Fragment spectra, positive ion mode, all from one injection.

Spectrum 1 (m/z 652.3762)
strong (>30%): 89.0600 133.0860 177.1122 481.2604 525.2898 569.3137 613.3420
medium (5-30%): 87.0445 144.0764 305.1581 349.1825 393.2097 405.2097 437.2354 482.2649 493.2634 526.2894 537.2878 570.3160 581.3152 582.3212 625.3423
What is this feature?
Low-mass fragments fit 144.0764 C5H10N3O2+, 133.0860 C6H13O3+, 89.0600 C4H9O2+, 87.0445 C4H7O2+. No confident formula. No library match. Observed at 4.2 min.

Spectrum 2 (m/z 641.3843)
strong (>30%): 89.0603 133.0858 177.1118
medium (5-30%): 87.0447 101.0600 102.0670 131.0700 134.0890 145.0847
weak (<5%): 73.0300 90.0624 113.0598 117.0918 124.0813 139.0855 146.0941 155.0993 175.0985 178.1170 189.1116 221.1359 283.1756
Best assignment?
Low-mass fragments fit 133.0858 C6H13O3+, 131.0700 C6H11O3+, 101.0600 C5H9O2+. No confident formula. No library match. Observed at 4.2 min.

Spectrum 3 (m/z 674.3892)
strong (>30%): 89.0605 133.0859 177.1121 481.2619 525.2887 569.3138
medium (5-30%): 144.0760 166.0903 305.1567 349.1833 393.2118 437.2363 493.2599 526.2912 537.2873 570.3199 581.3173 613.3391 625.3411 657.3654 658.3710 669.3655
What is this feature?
Low-mass fragments fit 144.0760 C5H10N3O2+, 133.0859 C6H13O3+. No confident formula. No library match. Observed at 4.2 min.

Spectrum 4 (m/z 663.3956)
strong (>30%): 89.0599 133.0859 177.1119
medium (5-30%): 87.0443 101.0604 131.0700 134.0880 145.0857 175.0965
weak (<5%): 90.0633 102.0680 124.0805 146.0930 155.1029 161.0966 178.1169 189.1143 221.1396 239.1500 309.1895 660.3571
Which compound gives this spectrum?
Low-mass fragments fit 145.0857 C7H13O3+, 133.0859 C6H13O3+, 131.0700 C6H11O3+, 89.0599 C4H9O2+, 87.0443 C4H7O2+. No confident formula. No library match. Observed at 4.2 min.

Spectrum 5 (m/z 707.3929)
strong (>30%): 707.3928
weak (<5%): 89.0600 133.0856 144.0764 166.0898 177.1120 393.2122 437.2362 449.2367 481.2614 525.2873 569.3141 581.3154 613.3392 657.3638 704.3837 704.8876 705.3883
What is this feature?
Low-mass fragments fit 144.0764 C5H10N3O2+, 133.0856 C6H13O3+, 89.0600 C4H9O2+. No confident formula. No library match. Observed at 4.2 min.

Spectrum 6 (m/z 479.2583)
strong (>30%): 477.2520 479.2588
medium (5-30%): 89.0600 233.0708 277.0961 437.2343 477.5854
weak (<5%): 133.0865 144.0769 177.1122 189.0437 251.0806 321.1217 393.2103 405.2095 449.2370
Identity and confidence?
Low-mass fragments fit 144.0769 C5H10N3O2+, 89.0600 C4H9O2+. No confident formula. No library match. Observed at 4.2 min.

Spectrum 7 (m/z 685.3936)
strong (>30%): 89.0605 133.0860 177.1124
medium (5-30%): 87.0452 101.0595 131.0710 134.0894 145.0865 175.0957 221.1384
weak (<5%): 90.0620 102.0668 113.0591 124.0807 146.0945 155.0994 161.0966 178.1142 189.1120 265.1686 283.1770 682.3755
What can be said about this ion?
Low-mass fragments fit 133.0860 C6H13O3+, 101.0595 C5H9O2+. No confident formula. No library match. Observed at 4.2 min.

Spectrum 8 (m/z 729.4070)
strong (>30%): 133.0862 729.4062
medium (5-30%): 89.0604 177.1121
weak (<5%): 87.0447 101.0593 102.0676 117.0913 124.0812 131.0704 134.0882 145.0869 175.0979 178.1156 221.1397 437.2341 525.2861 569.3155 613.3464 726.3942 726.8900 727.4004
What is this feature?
Low-mass fragments fit 133.0862 C6H13O3+, 131.0704 C6H11O3+. No confident formula. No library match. Observed at 4.3 min.

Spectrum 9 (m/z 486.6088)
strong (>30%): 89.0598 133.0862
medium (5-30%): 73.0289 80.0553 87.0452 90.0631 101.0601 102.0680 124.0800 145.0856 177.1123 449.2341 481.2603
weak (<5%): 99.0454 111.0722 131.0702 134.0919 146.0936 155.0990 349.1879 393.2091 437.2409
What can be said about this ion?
Low-mass fragments fit 145.0856 C7H13O3+, 133.0862 C6H13O3+, 101.0601 C5H9O2+, 89.0598 C4H9O2+, 73.0289 C3H5O2+. No confident formula. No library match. Observed at 4.3 min.

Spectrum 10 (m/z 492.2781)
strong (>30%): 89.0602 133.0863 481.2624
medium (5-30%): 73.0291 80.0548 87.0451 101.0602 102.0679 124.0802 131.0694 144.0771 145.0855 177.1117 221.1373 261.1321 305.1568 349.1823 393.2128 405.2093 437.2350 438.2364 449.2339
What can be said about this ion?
Tentative composition C21H43NNaO10+. This ion alone may not settle the call. Observed at 4.3 min.
Assigned peaks: 449.2339 C19H38NaO10+; 437.2350 C18H38NaO10+; 405.2093 C17H34NaO9+; 393.2128 C18H33O9+; 349.1823 C14H30NaO8+; 305.1568 C12H26NaO7+; 261.1321 C12H21O6+; 221.1373 C10H21O5+; 177.1117 C8H17O4+; 145.0855 C7H13O3+; 133.0863 C6H13O3+; 131.0694 C6H11O3+; 101.0602 C5H9O2+; 89.0602 C4H9O2+; 73.0291 C3H5O2+

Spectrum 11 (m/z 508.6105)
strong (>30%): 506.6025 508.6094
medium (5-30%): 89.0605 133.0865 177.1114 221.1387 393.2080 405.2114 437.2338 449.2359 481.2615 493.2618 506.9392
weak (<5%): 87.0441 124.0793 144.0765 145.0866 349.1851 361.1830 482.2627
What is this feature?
Low-mass fragments fit 144.0765 C5H10N3O2+, 87.0441 C4H7O2+. No confident formula. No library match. Observed at 4.3 min.

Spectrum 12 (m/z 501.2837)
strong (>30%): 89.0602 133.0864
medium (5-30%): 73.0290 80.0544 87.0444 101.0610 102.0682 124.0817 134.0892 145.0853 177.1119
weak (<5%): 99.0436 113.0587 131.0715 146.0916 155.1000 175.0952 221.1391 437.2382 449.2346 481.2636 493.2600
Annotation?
Low-mass fragments fit 89.0602 C4H9O2+, 87.0444 C4H7O2+. No confident formula. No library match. Observed at 4.3 min.

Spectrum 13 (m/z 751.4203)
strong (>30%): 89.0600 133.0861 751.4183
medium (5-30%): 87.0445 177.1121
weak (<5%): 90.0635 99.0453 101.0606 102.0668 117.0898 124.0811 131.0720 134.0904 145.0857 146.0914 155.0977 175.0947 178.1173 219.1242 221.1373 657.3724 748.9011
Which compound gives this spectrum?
Low-mass fragments fit 133.0861 C6H13O3+, 89.0600 C4H9O2+, 87.0445 C4H7O2+. No confident formula. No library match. Observed at 4.3 min.

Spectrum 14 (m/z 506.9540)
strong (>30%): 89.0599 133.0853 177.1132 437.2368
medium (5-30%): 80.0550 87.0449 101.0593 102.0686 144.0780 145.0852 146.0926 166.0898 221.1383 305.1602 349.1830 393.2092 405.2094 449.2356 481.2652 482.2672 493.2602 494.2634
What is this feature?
Low-mass fragments fit 146.0926 C5H12N3O2+, 101.0593 C5H9O2+, 89.0599 C4H9O2+. No confident formula. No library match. Observed at 4.3 min.

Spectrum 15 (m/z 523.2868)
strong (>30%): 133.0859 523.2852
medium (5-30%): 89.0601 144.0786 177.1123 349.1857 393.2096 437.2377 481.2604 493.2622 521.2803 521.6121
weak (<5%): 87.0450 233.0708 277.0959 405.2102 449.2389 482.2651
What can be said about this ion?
Low-mass fragments fit 133.0859 C6H13O3+, 89.0601 C4H9O2+. No confident formula. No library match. Observed at 4.3 min.

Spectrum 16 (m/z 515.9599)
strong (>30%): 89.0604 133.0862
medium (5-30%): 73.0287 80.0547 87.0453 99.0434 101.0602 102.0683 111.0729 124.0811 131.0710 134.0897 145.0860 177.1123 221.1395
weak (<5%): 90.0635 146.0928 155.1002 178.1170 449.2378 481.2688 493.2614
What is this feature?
Low-mass fragments fit 145.0860 C7H13O3+, 133.0862 C6H13O3+, 101.0602 C5H9O2+, 73.0287 C3H5O2+. No confident formula. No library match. Observed at 4.3 min.

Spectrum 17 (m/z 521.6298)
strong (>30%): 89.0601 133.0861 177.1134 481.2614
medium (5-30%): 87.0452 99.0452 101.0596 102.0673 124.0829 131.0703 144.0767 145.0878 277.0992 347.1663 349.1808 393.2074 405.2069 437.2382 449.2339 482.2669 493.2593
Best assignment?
Low-mass fragments fit 144.0767 C5H10N3O2+, 133.0861 C6H13O3+, 131.0703 C6H11O3+, 101.0596 C5H9O2+, 89.0601 C4H9O2+. No confident formula. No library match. Observed at 4.3 min.

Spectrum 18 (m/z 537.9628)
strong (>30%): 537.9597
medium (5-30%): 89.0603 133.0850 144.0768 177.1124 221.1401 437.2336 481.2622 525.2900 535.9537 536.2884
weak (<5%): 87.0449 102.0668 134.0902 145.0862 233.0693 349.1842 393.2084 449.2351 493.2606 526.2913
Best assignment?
Low-mass fragments fit 145.0862 C7H13O3+, 144.0768 C5H10N3O2+. No confident formula. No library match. Observed at 4.4 min.

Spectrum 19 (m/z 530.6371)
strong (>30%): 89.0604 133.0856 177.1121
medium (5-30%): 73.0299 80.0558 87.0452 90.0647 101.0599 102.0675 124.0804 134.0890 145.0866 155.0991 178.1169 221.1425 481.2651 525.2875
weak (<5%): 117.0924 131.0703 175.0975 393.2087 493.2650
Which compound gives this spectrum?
Low-mass fragments fit 133.0856 C6H13O3+, 101.0599 C5H9O2+. No confident formula. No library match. Observed at 4.4 min.

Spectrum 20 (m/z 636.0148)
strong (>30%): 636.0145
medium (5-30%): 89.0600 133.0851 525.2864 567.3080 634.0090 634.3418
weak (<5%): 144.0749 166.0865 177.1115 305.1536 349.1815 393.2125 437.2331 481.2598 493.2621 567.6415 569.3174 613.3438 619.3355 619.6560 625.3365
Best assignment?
Low-mass fragments fit 166.0865 C9H12NO2+, 89.0600 C4H9O2+. No confident formula. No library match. Observed at 4.4 min.

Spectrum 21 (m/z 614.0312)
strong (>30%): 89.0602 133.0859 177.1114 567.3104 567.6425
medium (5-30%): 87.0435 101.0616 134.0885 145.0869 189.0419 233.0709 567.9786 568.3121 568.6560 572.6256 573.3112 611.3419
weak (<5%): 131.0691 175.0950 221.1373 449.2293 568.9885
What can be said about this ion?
Low-mass fragments fit 133.0859 C6H13O3+, 89.0602 C4H9O2+, 87.0435 C4H7O2+. No confident formula. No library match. Observed at 4.4 min.

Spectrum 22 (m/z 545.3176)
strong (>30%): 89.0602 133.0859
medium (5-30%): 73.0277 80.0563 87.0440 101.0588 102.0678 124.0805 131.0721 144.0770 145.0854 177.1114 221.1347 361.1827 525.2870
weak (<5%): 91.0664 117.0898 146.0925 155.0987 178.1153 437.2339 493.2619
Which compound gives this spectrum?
Tentative composition C24H49O13+. The call may need more than this one scan. Observed at 4.4 min.
Assigned peaks: 177.1114 C8H17O4+; 145.0854 C7H13O3+; 133.0859 C6H13O3+; 101.0588 C5H9O2+; 89.0602 C4H9O2+; 87.0440 C4H7O2+; 73.0277 C3H5O2+

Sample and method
Source given for the study: Marine Sediment
Mass spectrometer: impact
Sample: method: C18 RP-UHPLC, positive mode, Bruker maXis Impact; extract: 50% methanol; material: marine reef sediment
Dataset: SEED Sediment Samples Dec 2018
